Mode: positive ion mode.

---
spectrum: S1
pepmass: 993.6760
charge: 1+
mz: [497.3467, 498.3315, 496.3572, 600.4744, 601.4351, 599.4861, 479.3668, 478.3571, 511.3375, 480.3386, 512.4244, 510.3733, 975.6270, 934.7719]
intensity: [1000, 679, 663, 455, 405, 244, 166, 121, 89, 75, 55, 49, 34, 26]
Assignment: Tentative composition C48H101N2O14P2+. What was isolated is the M+2 isotope of that ion. Estimated probability 0.64. Retention time: 7.6 min.

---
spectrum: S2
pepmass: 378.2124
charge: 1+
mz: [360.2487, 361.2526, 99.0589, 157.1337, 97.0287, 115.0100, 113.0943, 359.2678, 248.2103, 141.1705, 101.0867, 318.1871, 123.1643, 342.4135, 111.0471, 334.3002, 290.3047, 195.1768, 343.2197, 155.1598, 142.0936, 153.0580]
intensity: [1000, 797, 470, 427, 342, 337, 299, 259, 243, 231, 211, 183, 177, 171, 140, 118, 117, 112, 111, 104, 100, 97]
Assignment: Fragments with one fitting formula: 157.1337 C8H17N2O+, 97.0287 C5H5O2+. No confident formula. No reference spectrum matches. Retention time: 7.7 min.

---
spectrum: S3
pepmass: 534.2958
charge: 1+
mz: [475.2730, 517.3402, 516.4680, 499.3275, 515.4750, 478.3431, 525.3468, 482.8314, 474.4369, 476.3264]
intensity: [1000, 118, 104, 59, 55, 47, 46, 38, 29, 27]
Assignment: The ion is C24H50KNO7P+. This scan alone may not settle the call. Some main peaks are unassigned, so the spectrum may be mixed. Retention time: 7.7 min.

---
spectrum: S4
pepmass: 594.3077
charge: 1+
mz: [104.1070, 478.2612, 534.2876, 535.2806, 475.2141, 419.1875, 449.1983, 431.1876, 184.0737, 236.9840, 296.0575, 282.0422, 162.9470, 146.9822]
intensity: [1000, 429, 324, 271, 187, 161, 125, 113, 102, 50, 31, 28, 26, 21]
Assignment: Losses from the precursor: C2H4O2 to 534.2876. Fragments with one fitting formula: 104.1070 C5H14NO+. Possible markers: 104.1070 (choline). No confident formula. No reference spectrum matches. Retention time: 7.7 min.

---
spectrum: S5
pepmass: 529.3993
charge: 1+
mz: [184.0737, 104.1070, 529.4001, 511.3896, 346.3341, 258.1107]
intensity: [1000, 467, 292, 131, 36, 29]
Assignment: Losses from the precursor: H2O to 511.3896. Formula candidates: C32H53N2O4+ 0.76; C25H58N2O7P+ 0.22. Top candidate: [M+H]+ of C32H52N2O4. Under C32H53N2O4+: peaks explained: 511.3896 C32H51N2O3+, 104.1070 C5H14NO+. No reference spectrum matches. Retention time: 7.7 min.

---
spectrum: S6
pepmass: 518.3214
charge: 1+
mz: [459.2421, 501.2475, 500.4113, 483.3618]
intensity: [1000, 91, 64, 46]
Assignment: Tentative composition C24H50NNaO7P+. Some main peaks are unassigned, so the spectrum may be mixed. Retention time: 7.7 min.

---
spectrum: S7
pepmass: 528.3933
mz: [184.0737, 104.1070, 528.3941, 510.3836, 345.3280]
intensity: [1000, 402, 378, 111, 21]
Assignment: Losses from the precursor: H2O to 510.3836. Fragments with one fitting formula: 104.1070 C5H14NO+. Possible markers: 104.1070 (choline). No confident formula. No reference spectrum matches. Retention time: 7.8 min.

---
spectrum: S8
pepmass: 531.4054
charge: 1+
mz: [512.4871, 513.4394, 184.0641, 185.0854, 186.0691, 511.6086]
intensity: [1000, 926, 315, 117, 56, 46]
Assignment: Tentative composition C33H55O5+. This scan alone may not settle the call. Some main peaks are unassigned, so the spectrum may be mixed. Retention time: 7.8 min.

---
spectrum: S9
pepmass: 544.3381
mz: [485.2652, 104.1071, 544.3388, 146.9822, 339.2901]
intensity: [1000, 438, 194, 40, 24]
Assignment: A weak lead: LPC 18:1, C26H52NO7P, [M+Na]+. Another ion of the same compound would help confirm this. Estimated probability 0.51. Retention time: 7.8 min.
Fragment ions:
  104.1071 C5H14NO+
  485.2652 C23H43NaO7P+ (loss of C3H9N)
  544.3388 C26H52NNaO7P+ (precursor)

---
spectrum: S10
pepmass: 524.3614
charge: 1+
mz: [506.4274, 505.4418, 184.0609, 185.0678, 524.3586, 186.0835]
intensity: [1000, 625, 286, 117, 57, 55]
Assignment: Tentative composition C26H53NO7P+. What was isolated is the M+2 isotope of that ion. Retention time: 7.8 min.

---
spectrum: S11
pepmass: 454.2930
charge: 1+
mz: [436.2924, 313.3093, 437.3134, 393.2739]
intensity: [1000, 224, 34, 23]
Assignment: Tentative composition C21H45NO7P+. Some main peaks are unassigned, so the spectrum may be mixed. Retention time: 7.8 min.

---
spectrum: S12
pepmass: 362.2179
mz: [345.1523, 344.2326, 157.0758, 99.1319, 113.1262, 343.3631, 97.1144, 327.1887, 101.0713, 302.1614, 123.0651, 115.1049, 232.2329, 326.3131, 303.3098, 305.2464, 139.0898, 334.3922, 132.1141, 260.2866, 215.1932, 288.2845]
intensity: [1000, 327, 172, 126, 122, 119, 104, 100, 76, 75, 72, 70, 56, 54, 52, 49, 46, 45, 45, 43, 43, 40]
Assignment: The ion is C17H32NO7+. This scan alone may not settle the call. Retention time: 7.9 min.

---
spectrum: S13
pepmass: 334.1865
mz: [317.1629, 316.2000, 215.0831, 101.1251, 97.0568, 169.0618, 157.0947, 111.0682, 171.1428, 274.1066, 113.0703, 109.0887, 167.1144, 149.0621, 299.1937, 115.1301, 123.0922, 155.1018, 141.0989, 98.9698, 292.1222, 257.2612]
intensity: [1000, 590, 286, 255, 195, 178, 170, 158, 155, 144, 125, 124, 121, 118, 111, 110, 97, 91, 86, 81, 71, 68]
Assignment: The ion is C15H28NO7+. This scan alone may not settle the call. Retention time: 7.9 min.

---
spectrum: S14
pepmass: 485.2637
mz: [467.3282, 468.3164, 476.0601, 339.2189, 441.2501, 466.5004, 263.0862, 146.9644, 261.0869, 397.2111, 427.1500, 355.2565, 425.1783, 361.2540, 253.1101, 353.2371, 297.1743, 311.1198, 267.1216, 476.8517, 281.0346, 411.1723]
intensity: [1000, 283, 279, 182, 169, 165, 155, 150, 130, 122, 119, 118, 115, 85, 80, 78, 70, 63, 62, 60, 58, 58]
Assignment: The ion is C23H43NaO7P+. This scan alone may not settle the call. Retention time: 7.9 min.

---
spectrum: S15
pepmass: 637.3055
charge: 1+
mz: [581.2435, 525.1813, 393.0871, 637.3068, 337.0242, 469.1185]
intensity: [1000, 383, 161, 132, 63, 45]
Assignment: Tentative composition C33H51O8P2+. Another ion of the same compound would help confirm this. Estimated probability 0.69. Retention time: 7.9 min.
Fragment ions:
  337.0242 C11H15O8P2+
  393.0871 C15H23O8P2+
  469.1185 C21H27O8P2+ (loss of C12H24)
  525.1813 C25H35O8P2+ (loss of C8H16)
  581.2435 C29H43O8P2+ (loss of C4H8)
  637.3068 C33H51O8P2+ (precursor)

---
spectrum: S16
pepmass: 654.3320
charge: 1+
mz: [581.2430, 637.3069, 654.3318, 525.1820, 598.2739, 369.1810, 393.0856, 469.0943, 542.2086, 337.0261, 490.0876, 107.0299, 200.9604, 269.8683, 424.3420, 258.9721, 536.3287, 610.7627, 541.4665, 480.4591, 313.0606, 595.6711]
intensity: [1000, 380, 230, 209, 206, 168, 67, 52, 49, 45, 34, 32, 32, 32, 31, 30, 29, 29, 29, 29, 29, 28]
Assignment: Tentative composition C33H54NO8P2+. Estimated probability 0.58. Retention time: 7.9 min.
Fragment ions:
  337.0261 C18H10O5P+
  393.0856 C15H23O8P2+
  525.1820 C25H35O8P2+ (loss of C8H19N)
  542.2086 C25H38NO8P2+ (loss of C8H16)
  581.2430 C29H43O8P2+ (loss of C4H11N)
  637.3069 C33H51O8P2+ (loss of NH3)
  654.3318 C33H54NO8P2+ (precursor)
Candidates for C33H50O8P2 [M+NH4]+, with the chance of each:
  CC(C)(C)c1ccc(OP2(=O)OCC3(CO2)COP(=O)(Oc2ccc(C(C)(C)C)cc2C(C)(C)C)OC3)c(C(C)(C)C)c1 0.33
  other 0.67

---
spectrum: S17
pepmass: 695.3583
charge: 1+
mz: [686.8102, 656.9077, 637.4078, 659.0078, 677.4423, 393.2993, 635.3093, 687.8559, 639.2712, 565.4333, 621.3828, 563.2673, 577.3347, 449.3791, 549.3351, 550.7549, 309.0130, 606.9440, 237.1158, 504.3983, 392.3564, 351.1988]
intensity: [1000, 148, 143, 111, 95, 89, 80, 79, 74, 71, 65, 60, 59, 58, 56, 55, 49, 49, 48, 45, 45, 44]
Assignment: Tentative composition C35H57N2O8P2+. Another ion of the same compound would help confirm this. Retention time: 7.9 min.

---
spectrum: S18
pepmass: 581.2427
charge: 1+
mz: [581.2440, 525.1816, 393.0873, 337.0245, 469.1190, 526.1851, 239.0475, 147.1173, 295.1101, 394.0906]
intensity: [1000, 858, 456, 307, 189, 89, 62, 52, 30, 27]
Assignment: Losses from the precursor: C4H8 to 525.1816. Fragments with one fitting formula: 147.1173 C11H15+. No confident formula. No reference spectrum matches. Retention time: 8.0 min.

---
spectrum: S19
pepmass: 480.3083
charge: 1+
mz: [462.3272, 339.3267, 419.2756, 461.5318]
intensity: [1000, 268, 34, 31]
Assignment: Tentative composition C23H47NO7P+. This scan alone may not settle the call. Some main peaks are unassigned, so the spectrum may be mixed. Retention time: 8.0 min.

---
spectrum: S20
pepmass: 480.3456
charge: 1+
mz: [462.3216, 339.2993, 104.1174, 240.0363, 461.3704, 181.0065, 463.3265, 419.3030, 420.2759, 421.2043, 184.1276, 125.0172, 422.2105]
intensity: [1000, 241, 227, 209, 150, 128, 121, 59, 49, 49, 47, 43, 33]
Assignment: Tentative composition C24H51NO6P+. This scan alone may not settle the call. Retention time: 8.2 min.

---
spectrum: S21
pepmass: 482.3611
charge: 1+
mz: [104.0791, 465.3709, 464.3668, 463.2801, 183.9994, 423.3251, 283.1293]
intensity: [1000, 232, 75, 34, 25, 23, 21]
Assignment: The ion is C24H53NO6P+. This scan alone may not settle the call. Some main peaks are unassigned, so the spectrum may be mixed. Retention time: 8.2 min.

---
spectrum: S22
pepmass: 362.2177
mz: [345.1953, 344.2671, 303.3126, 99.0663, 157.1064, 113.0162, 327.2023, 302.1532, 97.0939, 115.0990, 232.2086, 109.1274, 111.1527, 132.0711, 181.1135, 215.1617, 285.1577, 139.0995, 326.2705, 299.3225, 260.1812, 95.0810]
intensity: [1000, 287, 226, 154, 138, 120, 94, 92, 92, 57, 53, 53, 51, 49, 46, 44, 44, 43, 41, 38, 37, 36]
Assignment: The ion is C17H32NO7+. This scan alone may not settle the call. Retention time: 8.3 min.

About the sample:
Organism: Homo sapiens
Instrument: LTQ Velos ETD
Method: LC-MS/MS lipidomics positive mode
Clinical group: reference population, no known metabolic disease
Material: blood plasma
Title: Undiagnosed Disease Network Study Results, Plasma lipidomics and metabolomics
